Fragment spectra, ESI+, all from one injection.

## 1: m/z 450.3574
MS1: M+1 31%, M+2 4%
strong (>30%): 60.0809 [C3H10N+]
medium (5-30%): 149.0231 [C8H5O3+]
Interpretation: The ion is C27H48NO4+. This scan alone may not settle the call. RT 21.0 min. CE 30.

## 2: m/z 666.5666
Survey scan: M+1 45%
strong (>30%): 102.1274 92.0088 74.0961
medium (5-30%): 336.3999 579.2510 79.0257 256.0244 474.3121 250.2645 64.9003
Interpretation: Small ions: 102.1274 C6H16N+, 74.0961 C4H12N+. RT 21.0 min. CE 30.

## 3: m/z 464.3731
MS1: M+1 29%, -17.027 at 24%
strong (>30%): 74.0962 [C4H12N+]
weak (<5%): 149.0229 57.0699
Interpretation: Best ion formula, uncertain: C28H50NO4+. RT 20.9 min. CE 30.

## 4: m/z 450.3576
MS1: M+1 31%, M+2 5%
strong (>30%): 60.0809 [C3H10N+]
medium (5-30%): 149.0227 [C8H5O3+]
weak (<5%): 92.0080
Interpretation: The ion is C27H48NO4+. This scan alone may not settle the call. RT 21.2 min. CE 30.

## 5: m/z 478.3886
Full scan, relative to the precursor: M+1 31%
strong (>30%): 88.1119 [C5H14N+]
weak (<5%): 71.0854
Interpretation: Best ion formula, uncertain: C29H52NO4+. RT 20.9 min. CE 30.

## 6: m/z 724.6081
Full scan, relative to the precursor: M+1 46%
strong (>30%): 109.1009 [C8H13+] 535.4695 [C34H63O4+] 465.3546 453.3575 [C27H49O5+] 67.0542 [C5H7+] 95.0853 [C7H11+] 173.1172 [C9H17O3+]
medium (5-30%): 102.1276 83.0853 [C6H11+] 69.0699 [C5H9+] 81.0698 [C6H9+] 57.0699 [C4H9+] 92.0079 121.1007 [C9H13+] 85.1011 [C6H13+] 97.1010 [C7H13+] 123.1167 [C9H15+] 261.2707
Interpretation: Best ion formula, uncertain: C43H82NO7+. RT 20.9 min. CE 30.

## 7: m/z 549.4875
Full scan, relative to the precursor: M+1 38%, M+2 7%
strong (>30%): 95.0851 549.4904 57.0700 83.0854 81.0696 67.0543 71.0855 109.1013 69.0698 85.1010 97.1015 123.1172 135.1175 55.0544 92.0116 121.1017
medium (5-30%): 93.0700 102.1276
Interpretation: Small ions: 109.1013 C8H13+, 102.1276 C6H16N+, 97.1015 C7H13+, 95.0851 C7H11+, 93.0700 C7H9+, 85.1010 C6H13+, 83.0854 C6H11+, 81.0696 C6H9+, 71.0855 C5H11+, 69.0698 C5H9+, 67.0543 C5H7+, 57.0700 C4H9+, 55.0544 C4H7+. RT 20.9 min. CE 30.

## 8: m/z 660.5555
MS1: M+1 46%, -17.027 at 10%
strong (>30%): 341.3053 [C21H41O3+] 81.0698 [C6H9+] 57.0699 [C4H9+]
medium (5-30%): 95.0853 [C7H11+] 71.0853 [C5H11+] 131.0860 [C10H11+] 109.1011 [C8H13+] 267.2128 93.0702 [C7H9+] 159.1162 [C12H15+] 145.1006 [C11H13+] 79.0543 [C6H7+] 173.1320 [C13H17+] 92.0089 323.9362 67.0540 [C5H7+] 57.9670 50.9328
Interpretation: Ion C41H74NO5+, likely [M+NH4]+ of C41H70O5; structure open. Likely class: Glycerolipids. RT 21.1 min. CE 30.

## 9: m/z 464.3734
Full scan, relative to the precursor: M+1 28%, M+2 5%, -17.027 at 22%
strong (>30%): 74.0962 [C4H12N+]
weak (<5%): 57.0700 149.0232
Interpretation: Best ion formula, uncertain: C28H50NO4+. RT 21.2 min. CE 30.

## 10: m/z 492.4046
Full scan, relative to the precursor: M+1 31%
strong (>30%): 102.1273
medium (5-30%): 85.1009 [C6H13+]
weak (<5%): 60.0809
Interpretation: Best ion formula, uncertain: C30H54NO4+. RT 21.1 min. CE 30.

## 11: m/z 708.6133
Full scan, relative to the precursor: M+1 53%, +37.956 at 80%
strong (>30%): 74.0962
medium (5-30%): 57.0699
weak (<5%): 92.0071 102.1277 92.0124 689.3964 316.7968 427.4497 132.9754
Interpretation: Tentative formulas, best first: C43H82NO6+, score 0.89. Small ions: 74.0962 C4H12N+, 57.0699 C4H9+. RT 21.2 min. CE 30.

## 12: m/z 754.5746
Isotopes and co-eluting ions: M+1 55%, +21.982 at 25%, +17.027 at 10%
strong (>30%): 391.3201 [C25H43O3+] 92.0075 95.0855 [C7H11+] 81.0697 [C6H9+] 363.2896 [C23H39O3+] 121.1011 [C9H13+] 109.1015 [C8H13+] 92.0135 83.0851 [C6H11+] 67.0544 [C5H7+] 69.0699 [C5H9+] 362.0601 467.3318
medium (5-30%): 242.1698 310.3525 140.0221 135.0807 [C9H11O+] 71.0851 [C5H11+]
Interpretation: Likely the lipid PE 38:2 (C43H82NO8P, [M+H-H2O]+). RT 21.2 min. CE 30.

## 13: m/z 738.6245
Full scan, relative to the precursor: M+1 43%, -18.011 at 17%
strong (>30%): 264.2677 [C18H34N+]
medium (5-30%): 109.1011 [C8H13+] 92.0076 95.0853 [C7H11+] 252.2698 67.0540 [C5H7+] 120.9666 282.2781 [C18H36NO+] 121.1011 [C9H13+] 164.0085 465.3507 92.0123
weak (<5%): 564.0675 674.7295 85.0554 275.3310 83.0854 [C6H11+] 241.9943
Interpretation: The ion is C44H84NO7+. Likely class: Glycerolipids. This scan alone may not settle the call. RT 21.1 min. CE 30.

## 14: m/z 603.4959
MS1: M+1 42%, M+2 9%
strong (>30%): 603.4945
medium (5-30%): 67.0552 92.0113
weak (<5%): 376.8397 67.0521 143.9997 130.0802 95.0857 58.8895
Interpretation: The ion is C36H68NaO5+. Another ion of the same compound would help confirm this. RT 21.0 min. CE 30.

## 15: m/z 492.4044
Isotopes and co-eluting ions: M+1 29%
strong (>30%): 102.1273
medium (5-30%): 85.1009 [C6H13+]
weak (<5%): 60.0808
Interpretation: Best ion formula, uncertain: C30H54NO4+. RT 21.0 min. CE 30.

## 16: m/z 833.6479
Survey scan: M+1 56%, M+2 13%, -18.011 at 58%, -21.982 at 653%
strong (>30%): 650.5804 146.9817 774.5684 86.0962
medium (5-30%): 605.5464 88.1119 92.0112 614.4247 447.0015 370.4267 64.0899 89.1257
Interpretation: Best ion formula, uncertain: C47H91N2NaO6P+. RT 21.0 min. CE 30.

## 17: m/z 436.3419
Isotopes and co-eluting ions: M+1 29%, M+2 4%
strong (>30%): 149.0231 [C8H5O3+]
medium (5-30%): 71.0855 [C5H11+] 167.0336 [C8H7O4+] 57.0700 [C4H9+]
weak (<5%): 92.0087
Interpretation: Ion C26H46NO4+, likely [M+NH4]+ of C26H42O4; structure open. Likely class: Benzene and substituted derivatives. RT 21.0 min. CE 30.
Structure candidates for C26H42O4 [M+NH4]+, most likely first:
  Dinonyl phthalate, CCCCCCCCCOC(=O)c1ccccc1C(=O)OCCCCCCCCC: 0.11
  Octyl decyl phthalate, CCCCCCCCCCOC(=O)c1ccccc1C(=O)OCCCCCCCC: 0.05
  1-O-heptyl 2-O-undecyl benzene-1,2-dicarboxylate, CCCCCCCCCCCOC(=O)c1ccccc1C(=O)OCCCCCCC: 0.04
  bis(2-ethylheptyl) benzene-1,2-dicarboxylate, CCCCCC(CC)COC(=O)c1ccccc1C(=O)OCC(CC)CCCCC: 0.03
  something else: 0.77

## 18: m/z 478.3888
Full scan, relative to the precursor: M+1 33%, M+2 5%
strong (>30%): 88.1119 [C5H14N+]
weak (<5%): 71.0855
Interpretation: Best ion formula, uncertain: C29H52NO4+. RT 21.0 min. CE 30.

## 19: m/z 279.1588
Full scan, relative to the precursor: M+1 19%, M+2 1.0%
strong (>30%): 149.0231 [C8H5O3+]
medium (5-30%): 71.0854 [C5H11+] 57.0700 [C4H9+]
weak (<5%): 167.0331
Interpretation: [M+H]+ of C16H22O4; best candidate, uncertain: MEHP, CCCCC(CC)COC(=O)c1ccccc1C(=O)O. Likely class: Benzene and substituted derivatives. RT 20.9 min. CE 30.
Structure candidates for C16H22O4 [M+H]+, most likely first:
  MEHP, CCCCC(CC)COC(=O)c1ccccc1C(=O)O: 0.66
  Octyl hydrogen phthalate, CCCCCCCCOC(=O)c1ccccc1C(=O)O: 0.04
  something else: 0.30

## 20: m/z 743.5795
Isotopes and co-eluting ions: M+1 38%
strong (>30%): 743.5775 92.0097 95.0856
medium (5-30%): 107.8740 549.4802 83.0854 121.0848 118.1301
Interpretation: Tentatively the lipid PE 37:1 (C42H82NO8P, [M+H-H2O]+). The selected precursor is its M+1 isotope peak. RT 21.2 min. CE 30.

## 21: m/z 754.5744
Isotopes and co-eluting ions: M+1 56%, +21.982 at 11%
strong (>30%): 391.3205 [C25H43O3+] 95.0853 [C7H11+] 81.0699 [C6H9+] 71.0855 [C5H11+] 57.0699 [C4H9+]
medium (5-30%): 67.0542 [C5H7+] 377.3046 [C24H41O3+] 97.1008 [C7H13+] 93.0699 [C7H9+] 227.1275 [C12H19O4+] 109.1011 [C8H13+] 121.1009 [C9H13+] 364.2594 [C18H39NO4P+] 83.0855 [C6H11+] 69.0698 [C5H9+] 125.0954 [C8H13O+] 266.2822 92.0076
Interpretation: Best ion formula, uncertain: C43H81NO7P+. Likely class: Glycerophospholipids. RT 20.9 min. CE 30.

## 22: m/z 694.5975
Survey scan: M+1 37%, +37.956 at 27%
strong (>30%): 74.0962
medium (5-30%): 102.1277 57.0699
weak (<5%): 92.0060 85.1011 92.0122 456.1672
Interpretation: Tentative formulas, best first: C42H80NO6+, score 0.83. Small ions: 102.1277 C6H16N+, 74.0962 C4H12N+, 57.0699 C4H9+. RT 20.9 min. CE 30.

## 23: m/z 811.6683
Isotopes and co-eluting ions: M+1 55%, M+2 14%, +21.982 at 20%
strong (>30%): 184.0732 [C5H15NO4P+]
medium (5-30%): 86.0961 [C5H12N+]
weak (<5%): 124.9992
Interpretation: Likely the lipid SM 42:3;O2 (C47H91N2O6P, [M+H]+). RT 21.0 min. CE 30.

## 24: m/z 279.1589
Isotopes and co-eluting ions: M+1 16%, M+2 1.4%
strong (>30%): 149.0231 [C8H5O3+]
medium (5-30%): 71.0854 [C5H11+] 57.0700 [C4H9+]
weak (<5%): 167.0332
Interpretation: [M+H]+ of C16H22O4; best candidate, uncertain: MEHP, CCCCC(CC)COC(=O)c1ccccc1C(=O)O. Likely class: Benzene and substituted derivatives. RT 21.0 min. CE 30.
Structure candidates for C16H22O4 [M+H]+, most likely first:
  MEHP, CCCCC(CC)COC(=O)c1ccccc1C(=O)O: 0.66
  Octyl hydrogen phthalate, CCCCCCCCOC(=O)c1ccccc1C(=O)O: 0.04
  something else: 0.30

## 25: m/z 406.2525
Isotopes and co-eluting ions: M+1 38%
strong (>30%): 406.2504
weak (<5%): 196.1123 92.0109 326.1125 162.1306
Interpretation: The ion is C30H32N+. This scan alone may not settle the call. RT 21.0 min. CE 30.

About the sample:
Source: Mus musculus
Instrument: Thermo Q Exactive Orbitrap
Dose: 100 uM
Time: 96 h
Material: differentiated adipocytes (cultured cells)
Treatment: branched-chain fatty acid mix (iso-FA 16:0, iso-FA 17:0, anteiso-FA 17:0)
Strain: 3T3-L1
Genotype: wild type
Data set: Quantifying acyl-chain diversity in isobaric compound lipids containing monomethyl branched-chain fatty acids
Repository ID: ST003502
